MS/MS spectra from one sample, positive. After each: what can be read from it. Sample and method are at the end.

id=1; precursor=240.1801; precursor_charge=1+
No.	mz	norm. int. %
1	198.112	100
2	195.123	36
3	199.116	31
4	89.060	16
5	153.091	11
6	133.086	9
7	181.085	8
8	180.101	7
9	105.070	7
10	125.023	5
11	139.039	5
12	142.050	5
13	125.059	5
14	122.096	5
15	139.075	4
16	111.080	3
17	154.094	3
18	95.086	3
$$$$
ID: Ion formula probably C10H26NO5+. A better scan would help confirm this. Some main peaks are unassigned, so the spectrum may be mixed. Eluted at 0.5 min.

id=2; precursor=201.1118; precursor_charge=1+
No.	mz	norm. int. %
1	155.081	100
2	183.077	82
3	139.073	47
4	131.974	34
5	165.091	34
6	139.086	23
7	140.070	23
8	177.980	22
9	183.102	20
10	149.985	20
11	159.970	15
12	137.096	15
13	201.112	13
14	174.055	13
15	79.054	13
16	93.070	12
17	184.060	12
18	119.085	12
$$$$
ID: Ion formula C10H17O4+; adduct and structure open. A better scan would help confirm this. Some main peaks are unassigned, so the spectrum may be mixed. Eluted at 0.6 min.

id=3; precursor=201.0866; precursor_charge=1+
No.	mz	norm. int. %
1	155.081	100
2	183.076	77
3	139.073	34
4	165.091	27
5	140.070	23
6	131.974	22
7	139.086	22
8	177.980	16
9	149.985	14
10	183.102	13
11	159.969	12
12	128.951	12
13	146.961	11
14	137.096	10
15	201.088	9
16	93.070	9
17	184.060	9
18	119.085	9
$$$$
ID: Ion C8H13N2O4+, likely [M+H]+ of C8H12N2O4; structure open. Eluted at 0.6 min.
Assigned peaks: 201.088 = C8H13N2O4+ precursor; 184.060 = C8H10NO4+ loss of NH3; 183.076 = C8H11N2O3+ loss of H2O; 155.081 = C7H11N2O2+ loss of CH2O2; 140.070 = C7H10NO2+ loss of CH3NO2; 139.086 = C7H11N2O+ loss of CH2O3; 93.070 = C7H9+ loss of CH4N2O4

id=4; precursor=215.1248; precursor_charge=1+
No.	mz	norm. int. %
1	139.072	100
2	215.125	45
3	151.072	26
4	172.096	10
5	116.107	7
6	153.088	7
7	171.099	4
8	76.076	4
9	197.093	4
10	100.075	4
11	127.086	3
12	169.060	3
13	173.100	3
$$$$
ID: Tentatively 2-N,4-N-bis(methoxymethyl)-1,3,5-triazine-2,4,6-triamine, COCNc1nc(N)nc(NCOC)n1 (C7H14N6O2, [M+H]+). Class: Triazines. Eluted at 0.6 min.
Structure candidates for C7H14N6O2 [M+H]+, most likely first: 2-N,4-N-bis(methoxymethyl)-1,3,5-triazine-2,4,6-triamine, COCNc1nc(N)nc(NCOC)n1, p=0.66; 2-N,2-N-bis(methoxymethyl)-1,3,5-triazine-2,4,6-triamine, COCN(COC)c1nc(N)nc(N)n1, p=0.10; none of these, p=0.24

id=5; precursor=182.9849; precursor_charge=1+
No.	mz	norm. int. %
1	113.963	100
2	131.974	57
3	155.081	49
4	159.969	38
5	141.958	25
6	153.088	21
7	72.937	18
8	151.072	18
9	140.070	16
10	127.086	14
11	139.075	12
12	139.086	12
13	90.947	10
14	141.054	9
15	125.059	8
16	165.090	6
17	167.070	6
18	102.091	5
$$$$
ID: Probably not a sample metabolite as such: iron adduct ion, FeC5H7N2O2+. A better scan would help confirm this. Eluted at 0.6 min.

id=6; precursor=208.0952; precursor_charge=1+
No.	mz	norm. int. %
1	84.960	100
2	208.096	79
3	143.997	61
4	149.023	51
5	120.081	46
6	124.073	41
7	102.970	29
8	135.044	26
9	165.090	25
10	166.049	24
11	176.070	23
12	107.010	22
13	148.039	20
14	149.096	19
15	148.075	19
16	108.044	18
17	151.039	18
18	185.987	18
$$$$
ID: Precursor loses C3H6 to 166.049, HNCO to 165.090, C2H4O2 to 148.075. By mass alone: 149.096 C10H13O+, 120.081 C8H10N+, 108.044 C6H6NO+. Commonly read as 120.081 (phenylalanine immonium), though other structures fit. Eluted at 0.6 min.

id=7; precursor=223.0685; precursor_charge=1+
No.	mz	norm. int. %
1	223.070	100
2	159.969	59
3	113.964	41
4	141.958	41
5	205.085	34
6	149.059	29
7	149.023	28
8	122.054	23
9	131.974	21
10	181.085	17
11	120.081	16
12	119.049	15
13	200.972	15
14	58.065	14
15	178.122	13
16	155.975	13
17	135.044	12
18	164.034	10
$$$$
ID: Ion formula C8H12N2NaO4+; adduct and structure open. This ion alone may not settle the call. Eluted at 0.6 min.

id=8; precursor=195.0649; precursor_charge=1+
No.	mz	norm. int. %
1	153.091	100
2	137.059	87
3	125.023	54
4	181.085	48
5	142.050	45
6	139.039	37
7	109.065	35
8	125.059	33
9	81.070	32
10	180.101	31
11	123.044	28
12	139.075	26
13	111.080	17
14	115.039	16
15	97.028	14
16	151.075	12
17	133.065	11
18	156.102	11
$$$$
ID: Ion C10H11O4+, likely [M+H]+ of C10H10O4; structure open. Eluted at 0.6 min.
Assigned peaks: 151.075 = C9H11O2+ loss of CO2; 139.075 = C8H11O2+ loss of C2O2; 139.039 = C7H7O3+ loss of C3H4O; 137.059 = C8H9O2+ loss of C2H2O2; 133.065 = C9H9O+ loss of CH2O3; 125.059 = C7H9O2+ loss of C3H2O2; 125.023 = C6H5O3+ loss of C4H6O; 123.044 = C7H7O2+ loss of C3H4O2; 115.039 = C5H7O3+ loss of C5H4O; 111.080 = C7H11O+ loss of C3O3; 109.065 = C7H9O+ loss of C3H2O3; 97.028 = C5H5O2+ loss of C5H6O2; 81.070 = C6H9+ loss of C4H2O4

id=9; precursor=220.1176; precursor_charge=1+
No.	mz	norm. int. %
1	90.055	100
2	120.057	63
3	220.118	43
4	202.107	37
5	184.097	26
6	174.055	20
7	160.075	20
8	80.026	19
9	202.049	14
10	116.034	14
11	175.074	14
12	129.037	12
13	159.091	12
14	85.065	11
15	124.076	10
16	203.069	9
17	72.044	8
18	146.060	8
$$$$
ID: Tentatively pantothenic acid, CC(C)(CO)C(O)C(=O)NCCC(=O)O (C9H17NO5, [M+H]+). Eluted at 0.6 min.
Assigned peaks: 220.118 = C9H18NO5+ precursor; 202.107 = C9H16NO4+ loss of H2O; 184.097 = C9H14NO3+ loss of 2 H2O; 124.076 = C7H10NO+ loss of C2H8O4; 120.057 = C8H8O+•; 116.034 = C4H6NO3+ loss of C5H12O2; 90.055 = C3H8NO2+ loss of C6H10O3; 85.065 = C5H9O+ loss of C4H9NO4; 80.026 = C5H4O+•; 72.044 = C3H6NO+ loss of C6H12O4
Structure candidates for C9H17NO5 [M+H]+, most likely first: pantothenic acid, CC(C)(CO)C(O)C(=O)NCCC(=O)O, p=0.57; none of these, p=0.43

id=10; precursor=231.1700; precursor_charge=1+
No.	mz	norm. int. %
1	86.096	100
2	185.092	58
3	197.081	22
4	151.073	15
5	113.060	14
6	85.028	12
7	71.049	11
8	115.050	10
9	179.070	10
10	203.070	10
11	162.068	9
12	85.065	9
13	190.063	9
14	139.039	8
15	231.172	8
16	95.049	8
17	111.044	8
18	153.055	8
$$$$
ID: [M+H]+ of C11H22N2O3; a weak lead is ValylIsoleucine, CCC(C)C(NC(=O)C(N)C(C)C)C(=O)O or something close to it. Class: Carboxylic acids and derivatives. Eluted at 0.6 min.
Assigned peaks: 231.172 = C11H23N2O3+ precursor; 115.050 = C4H7N2O2+ loss of C7H16O; 113.060 = C6H9O2+ loss of C5H14N2O; 111.044 = C6H7O2+ loss of C5H16N2O; 95.049 = C6H7O+ loss of C5H16N2O2; 86.096 = C5H12N+ loss of C6H11NO3; 85.065 = C5H9O+ loss of C6H14N2O2; 85.028 = C4H5O2+ loss of C7H18N2O; 71.049 = C4H7O+ loss of C7H16N2O2

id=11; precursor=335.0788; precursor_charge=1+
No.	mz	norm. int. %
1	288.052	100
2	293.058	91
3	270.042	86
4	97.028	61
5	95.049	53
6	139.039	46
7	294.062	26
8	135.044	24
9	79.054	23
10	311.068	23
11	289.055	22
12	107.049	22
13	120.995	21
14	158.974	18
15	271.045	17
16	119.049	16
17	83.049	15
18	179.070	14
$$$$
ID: Likely metal adduct ion. Eluted at 0.6 min.

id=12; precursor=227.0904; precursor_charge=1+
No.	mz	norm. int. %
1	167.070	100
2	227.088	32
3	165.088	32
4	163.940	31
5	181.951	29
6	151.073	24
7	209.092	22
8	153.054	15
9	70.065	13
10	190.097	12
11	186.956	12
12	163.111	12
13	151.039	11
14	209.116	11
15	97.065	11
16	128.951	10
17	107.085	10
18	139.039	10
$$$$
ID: Precursor loses C2H4O2 to 167.070. By mass alone: 153.054 C8H9O3+, 139.039 C7H7O3+, 107.085 C8H11+, 97.065 C6H9O+, 70.065 C4H8N+. Eluted at 0.6 min.

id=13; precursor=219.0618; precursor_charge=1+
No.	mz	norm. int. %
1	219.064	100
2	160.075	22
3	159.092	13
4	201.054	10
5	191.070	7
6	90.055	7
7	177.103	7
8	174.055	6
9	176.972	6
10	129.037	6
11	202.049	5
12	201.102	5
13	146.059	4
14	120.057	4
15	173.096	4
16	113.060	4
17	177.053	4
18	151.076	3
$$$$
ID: By mass alone: 151.076 C9H11O2+, 113.060 C6H9O2+, 90.055 C3H8NO2+. Eluted at 0.7 min.

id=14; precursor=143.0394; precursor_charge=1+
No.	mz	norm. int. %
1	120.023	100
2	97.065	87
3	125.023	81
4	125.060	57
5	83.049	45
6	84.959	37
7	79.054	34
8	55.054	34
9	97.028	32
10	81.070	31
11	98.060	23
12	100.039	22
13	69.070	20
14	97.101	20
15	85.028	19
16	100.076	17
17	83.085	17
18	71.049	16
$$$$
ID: By mass alone: 98.060 C5H8NO+, 97.065 C6H9O+, 83.049 C5H7O+, 81.070 C6H9+, 79.054 C6H7+, 71.049 C4H7O+, 69.070 C5H9+. Eluted at 0.7 min.

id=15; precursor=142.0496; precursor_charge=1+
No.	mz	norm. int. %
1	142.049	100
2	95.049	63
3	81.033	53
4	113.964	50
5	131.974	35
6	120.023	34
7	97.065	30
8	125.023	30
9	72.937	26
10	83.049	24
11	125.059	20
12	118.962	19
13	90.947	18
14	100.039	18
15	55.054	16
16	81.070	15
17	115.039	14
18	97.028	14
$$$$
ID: Ion formula C6H8NO3+; adduct and structure open. Eluted at 0.7 min.

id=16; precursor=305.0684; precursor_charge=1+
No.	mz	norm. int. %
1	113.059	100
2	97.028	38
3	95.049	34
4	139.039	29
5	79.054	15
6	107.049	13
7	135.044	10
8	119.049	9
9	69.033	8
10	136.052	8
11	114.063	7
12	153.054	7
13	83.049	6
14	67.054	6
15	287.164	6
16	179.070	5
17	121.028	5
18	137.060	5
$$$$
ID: Ion formula probably C12H17O7S+. This ion alone may not settle the call. Eluted at 0.7 min.
Assigned peaks: 179.070 = C10H11O3+ loss of C2H6O4S; 153.054 = C8H9O3+ loss of C4H8O4S; 139.039 = C7H7O3+ loss of C5H10O4S; 137.060 = C8H9O2+ loss of C4H8O5S; 135.044 = C8H7O2+ loss of C4H10O5S; 121.028 = C7H5O2+ loss of C5H12O5S; 119.049 = C8H7O+ loss of C4H10O6S; 113.059 = C6H9O2+ loss of C6H8O5S; 107.049 = C7H7O+ loss of C5H10O6S; 97.028 = C5H5O2+; 95.049 = C6H7O+; 83.049 = C5H7O+; 79.054 = C6H7+; 69.033 = C4H5O+; 67.054 = C5H7+

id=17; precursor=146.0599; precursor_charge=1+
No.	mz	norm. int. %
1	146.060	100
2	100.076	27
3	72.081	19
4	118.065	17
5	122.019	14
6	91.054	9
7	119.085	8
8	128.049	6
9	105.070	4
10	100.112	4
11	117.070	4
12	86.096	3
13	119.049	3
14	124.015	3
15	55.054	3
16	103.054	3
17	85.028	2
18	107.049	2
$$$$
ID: Ion formula probably C9H8NO+. Eluted at 0.7 min.

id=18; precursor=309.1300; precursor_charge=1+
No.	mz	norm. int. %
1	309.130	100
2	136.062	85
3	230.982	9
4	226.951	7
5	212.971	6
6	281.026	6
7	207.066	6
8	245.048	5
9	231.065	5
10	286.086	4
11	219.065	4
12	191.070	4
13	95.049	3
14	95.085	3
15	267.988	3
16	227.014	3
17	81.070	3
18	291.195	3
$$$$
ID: Ion C12H17N6O4+, likely [M+H]+ of C12H16N6O4; structure open. A better scan would help confirm this. Eluted at 0.7 min.
Assigned peaks: 309.130 = C12H17N6O4+ precursor; 136.062 = C5H6N5+ loss of C7H11NO4; 95.049 = C6H7O+
Structure candidates for C12H16N6O4 [M+H]+, most likely first: NECA, CCNC(=O)C1OC(n2cnc3c(N)ncnc32)C(O)C1O, p=0.22; none of these, p=0.78

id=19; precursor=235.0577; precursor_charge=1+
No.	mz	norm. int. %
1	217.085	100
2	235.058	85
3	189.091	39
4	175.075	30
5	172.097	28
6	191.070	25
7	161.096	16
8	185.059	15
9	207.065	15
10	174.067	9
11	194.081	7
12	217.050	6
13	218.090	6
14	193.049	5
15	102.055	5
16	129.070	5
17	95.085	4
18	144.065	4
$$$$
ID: Ion formula probably C10H12NaO5+. This ion alone may not settle the call. Some main peaks are unassigned, so the spectrum may be mixed. Eluted at 0.7 min.

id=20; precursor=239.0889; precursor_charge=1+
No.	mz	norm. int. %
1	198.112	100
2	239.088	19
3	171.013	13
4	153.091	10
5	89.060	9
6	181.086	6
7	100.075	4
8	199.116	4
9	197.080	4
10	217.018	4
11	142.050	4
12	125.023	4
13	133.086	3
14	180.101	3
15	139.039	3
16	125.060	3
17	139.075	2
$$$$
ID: Ion formula probably C10H16NaO5+. This ion alone may not settle the call. Some main peaks are unassigned, so the spectrum may be mixed. Eluted at 0.7 min.

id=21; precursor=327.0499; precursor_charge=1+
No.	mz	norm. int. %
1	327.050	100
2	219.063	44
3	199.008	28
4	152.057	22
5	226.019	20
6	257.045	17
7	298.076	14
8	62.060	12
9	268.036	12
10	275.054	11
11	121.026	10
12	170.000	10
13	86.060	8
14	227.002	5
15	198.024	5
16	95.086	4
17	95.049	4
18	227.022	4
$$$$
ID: Ion formula C12H16NaO7S+; adduct and structure open. A better scan would help confirm this. Eluted at 0.7 min.

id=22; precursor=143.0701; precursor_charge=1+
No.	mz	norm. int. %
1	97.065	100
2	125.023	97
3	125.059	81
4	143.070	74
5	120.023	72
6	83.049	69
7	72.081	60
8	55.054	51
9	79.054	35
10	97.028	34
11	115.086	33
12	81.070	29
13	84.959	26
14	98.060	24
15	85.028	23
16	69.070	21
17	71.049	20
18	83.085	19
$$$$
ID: Precursor loses H2O to 125.059, CH2O2 to 97.065, C2H4O2 to 83.049, CH2O2 + H2O to 79.054. By mass alone: 125.059 C7H9O2+, 98.060 C5H8NO+, 97.065 C6H9O+, 97.028 C5H5O2+, 85.028 C4H5O2+, 83.085 C6H11+, 83.049 C5H7O+, 81.070 C6H9+, 79.054 C6H7+, 71.049 C4H7O+, 69.070 C5H9+, 55.054 C4H7+. Eluted at 0.7 min.

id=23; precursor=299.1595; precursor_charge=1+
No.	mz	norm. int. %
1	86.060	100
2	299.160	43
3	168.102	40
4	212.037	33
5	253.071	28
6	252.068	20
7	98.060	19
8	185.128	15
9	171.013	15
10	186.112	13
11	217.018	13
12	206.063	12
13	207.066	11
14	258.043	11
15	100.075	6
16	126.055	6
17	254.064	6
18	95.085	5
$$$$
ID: Ion formula probably C14H23N2O5+. Eluted at 0.7 min.
Assigned peaks: 299.160 = C14H23N2O5+ precursor; 186.112 = C9H16NO3+ loss of C5H7NO2; 185.128 = C9H17N2O2+ loss of C5H6O3; 168.102 = C9H14NO2+ loss of C5H9NO3; 126.055 = C6H8NO2+ loss of C8H15NO3; 100.075 = C5H10NO+ loss of C9H13NO4; 98.060 = C5H8NO+; 95.085 = C7H11+; 86.060 = C4H8NO+

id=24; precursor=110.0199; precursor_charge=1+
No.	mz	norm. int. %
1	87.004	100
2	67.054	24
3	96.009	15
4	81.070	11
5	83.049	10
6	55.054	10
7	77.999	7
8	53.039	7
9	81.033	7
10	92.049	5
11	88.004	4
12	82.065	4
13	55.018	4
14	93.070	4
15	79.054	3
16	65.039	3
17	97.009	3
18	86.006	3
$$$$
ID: Unassigned. Eluted at 0.8 min.

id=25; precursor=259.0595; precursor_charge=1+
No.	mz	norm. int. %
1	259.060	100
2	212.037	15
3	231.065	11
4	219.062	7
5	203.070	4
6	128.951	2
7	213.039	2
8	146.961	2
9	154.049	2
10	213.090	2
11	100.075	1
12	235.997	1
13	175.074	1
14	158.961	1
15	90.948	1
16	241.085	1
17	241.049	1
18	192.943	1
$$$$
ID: Ion formula probably C14H11O5+. Eluted at 0.8 min.

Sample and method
Source: Alternaria
Mass spectrometer: Q Exactive
Extract: ethyl acetate
Method: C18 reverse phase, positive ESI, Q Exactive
Time: 3 weeks
Material: fungal culture extract
Project: Chemical and Genetic Fungal Diversity
Tags: LCMS, ALTERNARIA
